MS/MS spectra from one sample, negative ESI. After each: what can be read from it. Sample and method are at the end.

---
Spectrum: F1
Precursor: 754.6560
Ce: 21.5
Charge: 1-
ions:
  - {mz: 60.0112, intensity: 3}
  - {mz: 119.0138, intensity: 3}
  - {mz: 142.1542, intensity: 3}
  - {mz: 263.7642, intensity: 3}
  - {mz: 484.4329, intensity: 3}
  - {mz: 708.6512, intensity: 100, assignment: "C44H86NO5- (loss of CH2O2)"}
  - {mz: 735.3173, intensity: 3}
Annotation: Tentative composition C45H88NO7-. Likely class: Sphingolipids. It comes off at 22.9 min.

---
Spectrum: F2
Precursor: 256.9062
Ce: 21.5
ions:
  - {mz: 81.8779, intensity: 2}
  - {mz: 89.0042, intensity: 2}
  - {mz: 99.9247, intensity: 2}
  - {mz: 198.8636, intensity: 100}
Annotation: Reads as inorganic or metal-containing ion. It comes off at 22.8 min.

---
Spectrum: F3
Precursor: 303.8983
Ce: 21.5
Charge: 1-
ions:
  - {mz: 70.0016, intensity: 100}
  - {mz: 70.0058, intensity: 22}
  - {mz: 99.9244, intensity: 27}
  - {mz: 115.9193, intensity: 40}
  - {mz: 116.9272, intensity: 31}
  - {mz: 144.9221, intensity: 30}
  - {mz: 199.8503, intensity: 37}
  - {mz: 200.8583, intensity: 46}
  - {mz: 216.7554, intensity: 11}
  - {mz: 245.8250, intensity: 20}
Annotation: Reads as inorganic or metal-containing ion. It comes off at 22.8 min.

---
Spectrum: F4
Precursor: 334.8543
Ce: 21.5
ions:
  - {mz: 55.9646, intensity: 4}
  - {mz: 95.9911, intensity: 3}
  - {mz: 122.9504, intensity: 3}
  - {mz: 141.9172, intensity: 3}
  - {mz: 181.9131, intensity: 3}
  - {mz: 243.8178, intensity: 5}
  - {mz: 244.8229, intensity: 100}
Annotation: Reads as inorganic or metal-containing ion. A better scan would help confirm this. It comes off at 22.9 min.

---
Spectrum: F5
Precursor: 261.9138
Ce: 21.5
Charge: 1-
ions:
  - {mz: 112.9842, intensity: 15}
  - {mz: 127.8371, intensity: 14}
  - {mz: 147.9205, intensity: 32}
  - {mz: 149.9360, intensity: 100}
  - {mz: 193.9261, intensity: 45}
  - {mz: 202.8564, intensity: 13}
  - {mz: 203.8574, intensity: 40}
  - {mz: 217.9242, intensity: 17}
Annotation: Reads as inorganic or metal-containing ion. It comes off at 22.9 min.

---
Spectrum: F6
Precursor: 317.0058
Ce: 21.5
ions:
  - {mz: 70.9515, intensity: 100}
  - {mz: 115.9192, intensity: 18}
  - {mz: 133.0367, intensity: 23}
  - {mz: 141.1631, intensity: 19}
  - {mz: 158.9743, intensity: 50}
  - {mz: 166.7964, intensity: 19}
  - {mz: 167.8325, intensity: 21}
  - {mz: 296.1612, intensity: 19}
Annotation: Reads as inorganic or metal-containing ion. It comes off at 22.9 min.

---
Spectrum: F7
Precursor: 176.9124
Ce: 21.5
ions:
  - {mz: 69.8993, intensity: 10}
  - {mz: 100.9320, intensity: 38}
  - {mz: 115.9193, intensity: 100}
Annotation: Reads as inorganic or metal-containing ion. A better scan would help confirm this. It comes off at 22.9 min.

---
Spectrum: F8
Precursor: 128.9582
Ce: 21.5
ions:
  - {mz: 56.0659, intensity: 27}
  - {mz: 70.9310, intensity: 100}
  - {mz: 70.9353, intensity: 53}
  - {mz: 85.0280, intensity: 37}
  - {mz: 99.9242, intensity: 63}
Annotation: Reads as inorganic or metal-containing ion. The spectrum may be mixed. It comes off at 22.9 min.

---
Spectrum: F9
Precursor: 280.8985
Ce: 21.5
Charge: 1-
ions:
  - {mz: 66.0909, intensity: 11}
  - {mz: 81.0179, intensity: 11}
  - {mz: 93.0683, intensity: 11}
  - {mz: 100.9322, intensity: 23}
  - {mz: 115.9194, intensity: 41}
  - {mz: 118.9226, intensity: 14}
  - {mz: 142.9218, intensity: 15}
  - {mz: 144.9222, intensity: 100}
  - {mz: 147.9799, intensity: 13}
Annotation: Reads as inorganic or metal-containing ion. It comes off at 22.8 min.

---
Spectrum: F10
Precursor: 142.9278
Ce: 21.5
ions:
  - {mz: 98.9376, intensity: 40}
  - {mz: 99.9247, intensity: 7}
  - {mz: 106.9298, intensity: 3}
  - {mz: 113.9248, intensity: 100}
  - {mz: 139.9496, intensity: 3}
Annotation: Reads as inorganic or metal-containing ion. It comes off at 22.9 min.

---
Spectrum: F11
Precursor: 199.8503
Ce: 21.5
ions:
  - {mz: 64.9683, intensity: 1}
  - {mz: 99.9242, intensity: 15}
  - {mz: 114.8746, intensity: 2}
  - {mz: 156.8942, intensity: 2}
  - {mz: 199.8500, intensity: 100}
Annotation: Reads as inorganic or metal-containing ion. It comes off at 22.8 min.

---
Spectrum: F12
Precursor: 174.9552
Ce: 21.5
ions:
  - {mz: 99.9244, intensity: 6}
  - {mz: 112.9845, intensity: 3}
  - {mz: 146.9601, intensity: 100, assignment: "C3ClN2O3- (loss of CO)"}
  - {mz: 174.9551, intensity: 23, assignment: "C4ClN2O4- (precursor)"}
Annotation: Tentative composition C4ClN2O4-. It comes off at 23.0 min.
Structure candidates for C4HClN2O4 [M-H]-, most likely first: 13% 1-chloro-1,3-diazinane-2,4,5,6-tetrone, O=C1NC(=O)N(Cl)C(=O)C1=O | 9% O=C1NC(=O)C(=O)N(Cl)C1=O (in silico) | 78% something else

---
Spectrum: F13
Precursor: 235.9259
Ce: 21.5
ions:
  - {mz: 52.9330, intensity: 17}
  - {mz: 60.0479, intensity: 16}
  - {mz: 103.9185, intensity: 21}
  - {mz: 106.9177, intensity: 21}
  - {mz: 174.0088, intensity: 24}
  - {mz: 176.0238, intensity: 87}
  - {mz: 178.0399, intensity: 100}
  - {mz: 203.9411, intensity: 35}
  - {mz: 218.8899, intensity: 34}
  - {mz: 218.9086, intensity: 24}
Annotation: Reads as inorganic or metal-containing ion. A better scan would help confirm this. It comes off at 22.9 min.

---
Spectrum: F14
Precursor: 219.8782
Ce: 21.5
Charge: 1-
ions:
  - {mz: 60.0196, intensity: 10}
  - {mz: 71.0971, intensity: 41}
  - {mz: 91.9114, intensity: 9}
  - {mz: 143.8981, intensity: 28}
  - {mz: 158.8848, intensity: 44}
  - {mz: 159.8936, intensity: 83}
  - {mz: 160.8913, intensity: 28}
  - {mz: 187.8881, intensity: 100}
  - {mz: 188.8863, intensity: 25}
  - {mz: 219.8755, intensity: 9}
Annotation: Reads as inorganic or metal-containing ion. It comes off at 22.8 min.

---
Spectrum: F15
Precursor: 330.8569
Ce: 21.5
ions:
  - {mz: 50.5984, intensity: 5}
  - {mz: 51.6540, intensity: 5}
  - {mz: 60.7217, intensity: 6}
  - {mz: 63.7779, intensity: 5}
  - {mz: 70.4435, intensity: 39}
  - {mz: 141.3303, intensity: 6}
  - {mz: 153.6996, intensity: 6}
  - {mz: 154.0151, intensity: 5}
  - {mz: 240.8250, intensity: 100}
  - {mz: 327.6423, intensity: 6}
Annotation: Reads as inorganic or metal-containing ion. A better scan would help confirm this. It comes off at 22.9 min.

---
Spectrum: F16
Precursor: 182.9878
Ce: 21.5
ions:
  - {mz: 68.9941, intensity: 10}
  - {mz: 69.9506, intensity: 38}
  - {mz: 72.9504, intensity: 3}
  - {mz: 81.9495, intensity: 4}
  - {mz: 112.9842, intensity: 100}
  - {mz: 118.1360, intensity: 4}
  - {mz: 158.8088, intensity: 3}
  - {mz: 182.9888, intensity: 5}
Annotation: Reads as inorganic or metal-containing ion. It comes off at 22.9 min.

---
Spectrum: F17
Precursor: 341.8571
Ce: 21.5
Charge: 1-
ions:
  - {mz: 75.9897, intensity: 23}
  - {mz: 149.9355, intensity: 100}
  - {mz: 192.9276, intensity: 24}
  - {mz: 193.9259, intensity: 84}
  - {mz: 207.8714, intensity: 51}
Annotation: Reads as inorganic or metal-containing ion. It comes off at 22.9 min.

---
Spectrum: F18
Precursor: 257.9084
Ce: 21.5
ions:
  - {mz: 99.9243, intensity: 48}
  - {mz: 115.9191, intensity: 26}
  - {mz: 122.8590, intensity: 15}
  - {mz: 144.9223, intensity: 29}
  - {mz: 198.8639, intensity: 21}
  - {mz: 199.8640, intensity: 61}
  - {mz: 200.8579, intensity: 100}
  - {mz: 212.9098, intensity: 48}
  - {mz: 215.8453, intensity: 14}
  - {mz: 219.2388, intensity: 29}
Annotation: Reads as inorganic or metal-containing ion. It comes off at 22.9 min.

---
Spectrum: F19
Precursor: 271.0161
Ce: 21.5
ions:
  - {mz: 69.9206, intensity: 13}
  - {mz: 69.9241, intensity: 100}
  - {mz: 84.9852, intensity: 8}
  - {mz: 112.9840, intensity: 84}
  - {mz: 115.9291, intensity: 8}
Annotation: Reads as inorganic or metal-containing ion. It comes off at 22.9 min.

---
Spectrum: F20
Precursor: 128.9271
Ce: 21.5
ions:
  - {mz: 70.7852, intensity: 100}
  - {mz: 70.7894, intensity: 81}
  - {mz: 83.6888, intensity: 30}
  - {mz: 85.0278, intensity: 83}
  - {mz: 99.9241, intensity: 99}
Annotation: Reads as inorganic or metal-containing ion. A better scan would help confirm this. The spectrum may be mixed. It comes off at 22.8 min.

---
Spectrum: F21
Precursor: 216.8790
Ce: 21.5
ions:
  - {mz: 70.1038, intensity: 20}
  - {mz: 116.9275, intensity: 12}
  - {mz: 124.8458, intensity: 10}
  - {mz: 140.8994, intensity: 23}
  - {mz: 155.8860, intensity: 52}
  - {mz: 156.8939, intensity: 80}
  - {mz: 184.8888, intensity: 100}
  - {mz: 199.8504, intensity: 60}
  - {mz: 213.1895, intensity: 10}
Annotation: Reads as inorganic or metal-containing ion. The spectrum may be mixed. It comes off at 22.9 min.

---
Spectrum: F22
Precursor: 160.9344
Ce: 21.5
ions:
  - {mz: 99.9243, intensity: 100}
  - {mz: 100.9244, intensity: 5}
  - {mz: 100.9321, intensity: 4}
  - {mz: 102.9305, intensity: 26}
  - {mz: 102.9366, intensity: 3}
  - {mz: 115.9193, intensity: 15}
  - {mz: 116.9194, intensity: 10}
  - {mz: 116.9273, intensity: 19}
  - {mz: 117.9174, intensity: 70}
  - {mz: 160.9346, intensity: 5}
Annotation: Reads as inorganic or metal-containing ion. The spectrum may be mixed. It comes off at 22.9 min.

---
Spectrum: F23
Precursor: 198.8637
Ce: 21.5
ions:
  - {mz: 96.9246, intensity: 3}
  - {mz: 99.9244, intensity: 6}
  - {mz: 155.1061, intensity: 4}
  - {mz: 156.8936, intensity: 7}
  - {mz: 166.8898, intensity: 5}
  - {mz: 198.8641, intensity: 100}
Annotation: Reads as inorganic or metal-containing ion. It comes off at 22.9 min.

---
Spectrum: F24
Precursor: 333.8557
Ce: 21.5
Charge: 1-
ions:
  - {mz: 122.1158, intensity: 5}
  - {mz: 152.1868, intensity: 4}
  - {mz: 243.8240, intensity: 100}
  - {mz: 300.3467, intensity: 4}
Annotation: Reads as inorganic or metal-containing ion. It comes off at 22.9 min.

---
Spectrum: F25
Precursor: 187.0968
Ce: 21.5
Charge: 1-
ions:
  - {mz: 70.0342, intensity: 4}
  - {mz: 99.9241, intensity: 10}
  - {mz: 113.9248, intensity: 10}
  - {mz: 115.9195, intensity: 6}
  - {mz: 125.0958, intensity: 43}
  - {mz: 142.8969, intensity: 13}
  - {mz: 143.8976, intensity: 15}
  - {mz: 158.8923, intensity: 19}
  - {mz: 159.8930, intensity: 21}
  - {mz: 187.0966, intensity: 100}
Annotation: Reads as inorganic or metal-containing ion. A better scan would help confirm this. It comes off at 22.8 min.

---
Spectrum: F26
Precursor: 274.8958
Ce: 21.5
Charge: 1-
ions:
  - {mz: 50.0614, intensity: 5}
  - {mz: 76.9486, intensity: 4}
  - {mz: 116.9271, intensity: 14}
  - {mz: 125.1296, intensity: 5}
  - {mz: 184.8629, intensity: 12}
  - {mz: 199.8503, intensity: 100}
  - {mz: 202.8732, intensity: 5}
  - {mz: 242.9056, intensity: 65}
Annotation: Reads as inorganic or metal-containing ion. It comes off at 22.8 min.

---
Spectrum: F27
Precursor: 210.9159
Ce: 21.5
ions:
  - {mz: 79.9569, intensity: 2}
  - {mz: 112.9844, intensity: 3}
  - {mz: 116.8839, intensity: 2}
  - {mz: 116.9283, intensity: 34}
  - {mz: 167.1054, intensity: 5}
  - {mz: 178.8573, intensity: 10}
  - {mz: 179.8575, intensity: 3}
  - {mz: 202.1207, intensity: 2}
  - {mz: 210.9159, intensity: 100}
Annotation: Reads as inorganic or metal-containing ion. It comes off at 23.0 min.

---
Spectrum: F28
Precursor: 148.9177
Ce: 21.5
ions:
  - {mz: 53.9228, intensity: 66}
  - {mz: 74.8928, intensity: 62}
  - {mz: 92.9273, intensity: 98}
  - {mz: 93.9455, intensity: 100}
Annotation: Reads as inorganic or metal-containing ion. It comes off at 22.9 min.

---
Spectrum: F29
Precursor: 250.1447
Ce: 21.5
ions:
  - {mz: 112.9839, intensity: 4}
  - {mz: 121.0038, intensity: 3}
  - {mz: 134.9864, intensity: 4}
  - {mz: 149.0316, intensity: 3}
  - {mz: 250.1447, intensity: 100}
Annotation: Reads as inorganic or metal-containing ion. A better scan would help confirm this. It comes off at 22.8 min.

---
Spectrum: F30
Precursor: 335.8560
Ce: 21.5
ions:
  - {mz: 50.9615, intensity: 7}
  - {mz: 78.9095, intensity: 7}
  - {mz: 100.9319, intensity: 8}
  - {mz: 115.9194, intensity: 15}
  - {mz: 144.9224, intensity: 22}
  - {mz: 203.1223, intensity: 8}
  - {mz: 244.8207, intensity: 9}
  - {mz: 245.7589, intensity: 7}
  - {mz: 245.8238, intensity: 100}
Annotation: Reads as inorganic or metal-containing ion. It comes off at 22.9 min.

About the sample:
Organism or sample type: Solanum lycopersicum
Acquired on: Thermo Q Exactive Plus Orbitrap
Extract: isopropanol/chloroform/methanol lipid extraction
Strain: Moneymaker
Material: roots
Treatment: hypoxia (48 h waterlogging)
Method: C30 reversed phase, negative mode
Title: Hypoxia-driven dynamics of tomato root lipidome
